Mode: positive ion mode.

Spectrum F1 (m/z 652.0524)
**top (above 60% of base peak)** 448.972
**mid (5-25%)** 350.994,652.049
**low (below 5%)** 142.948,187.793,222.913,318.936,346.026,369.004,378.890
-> Reads as inorganic or metal-containing ion. (p = 0.80).

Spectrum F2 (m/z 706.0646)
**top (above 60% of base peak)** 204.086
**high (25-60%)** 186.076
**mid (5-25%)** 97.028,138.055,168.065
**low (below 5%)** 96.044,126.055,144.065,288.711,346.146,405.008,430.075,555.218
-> Tentative formulas, best first: C25H25NO21P+ 0.08. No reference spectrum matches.

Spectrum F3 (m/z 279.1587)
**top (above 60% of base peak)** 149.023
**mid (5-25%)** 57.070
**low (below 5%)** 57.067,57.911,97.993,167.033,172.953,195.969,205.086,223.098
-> Tentatively Dibutyl phthalate, CCCCOC(=O)c1ccccc1C(=O)OCCCC or a related isomer (C16H22O4, [M+H]+). Likely class: Benzene and substituted derivatives. (p = 0.54).
Peak formulas, by exact mass: 57.070 C4H9+; 149.023 C8H5O3+
Chance of each structure for C16H22O4 [M+H]+: 54% Dibutyl phthalate, CCCCOC(=O)c1ccccc1C(=O)OCCCC; 12% Diisobutyl phthalate, CC(C)COC(=O)c1ccccc1C(=O)OCC(C)C; 34% other

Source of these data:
Organism: Homo sapiens
Mass spectrometer: Thermo Q Exactive Orbitrap
Preparation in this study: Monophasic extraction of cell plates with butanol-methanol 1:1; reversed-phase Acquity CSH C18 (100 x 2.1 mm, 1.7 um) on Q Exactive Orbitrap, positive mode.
Strain: CWR22res
Extract: butanol-methanol 1:1
Material: prostate cancer cells
Genotype: empty vector control
Run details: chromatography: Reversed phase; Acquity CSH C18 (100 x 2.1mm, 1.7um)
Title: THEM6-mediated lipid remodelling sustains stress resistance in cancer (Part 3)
